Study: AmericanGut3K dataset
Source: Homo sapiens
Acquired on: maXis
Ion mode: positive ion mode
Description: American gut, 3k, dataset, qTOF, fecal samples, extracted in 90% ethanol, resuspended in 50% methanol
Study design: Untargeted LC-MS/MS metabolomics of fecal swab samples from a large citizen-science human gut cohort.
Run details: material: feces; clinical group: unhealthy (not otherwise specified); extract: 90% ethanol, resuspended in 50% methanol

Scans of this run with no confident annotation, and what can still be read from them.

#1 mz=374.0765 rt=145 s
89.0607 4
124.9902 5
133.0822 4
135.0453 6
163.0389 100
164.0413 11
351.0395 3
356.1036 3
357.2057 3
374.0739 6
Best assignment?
Formula candidates: C15H15F3N3O3S+ (66% of fragment height). If right, neutral C15H14F3N3O3S, [M+H]+. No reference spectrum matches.

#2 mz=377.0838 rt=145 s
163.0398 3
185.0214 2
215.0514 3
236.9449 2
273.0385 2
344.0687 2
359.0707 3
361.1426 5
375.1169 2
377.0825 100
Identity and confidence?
C16H18NaO9+; most likely C16H18O9 as [M+Na]+. No structure assigned.

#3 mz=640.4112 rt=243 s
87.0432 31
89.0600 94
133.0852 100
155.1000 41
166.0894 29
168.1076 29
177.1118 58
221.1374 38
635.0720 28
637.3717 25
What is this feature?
Low-mass fragments fit 89.0600 C4H9O2+, 87.0432 C4H7O2+. Commonly read as 89.0600 (polyethylene glycol unit), though other structures fit. No formula scored well. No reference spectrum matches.

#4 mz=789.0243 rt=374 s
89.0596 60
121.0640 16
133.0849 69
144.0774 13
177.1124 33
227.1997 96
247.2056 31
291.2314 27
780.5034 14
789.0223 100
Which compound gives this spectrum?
Low-mass fragments fit 89.0596 C4H9O2+. Commonly read as 89.0596 (polyethylene glycol unit), though other structures fit. No formula scored well. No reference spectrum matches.

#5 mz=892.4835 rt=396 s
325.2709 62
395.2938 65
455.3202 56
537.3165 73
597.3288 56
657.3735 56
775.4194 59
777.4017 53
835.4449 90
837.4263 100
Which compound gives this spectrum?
Tentative composition C43H74NO18+. This scan alone may not settle the call.
Annotated peaks: 837.4263: C39H67NO18+•; 777.4017: C41H61O14+ (loss of C2H13NO4); 775.4194: C42H63O13+ (loss of CH11NO5); 455.3202: C22H47O9+; 395.2938: C27H39O2+; 325.2709: C20H37O3+

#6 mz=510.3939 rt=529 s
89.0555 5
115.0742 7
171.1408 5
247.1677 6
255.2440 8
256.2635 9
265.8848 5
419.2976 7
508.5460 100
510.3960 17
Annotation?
Tentative composition C26H57NO6P+. This scan alone may not settle the call. Much of the strong signal is not assigned to this ion.
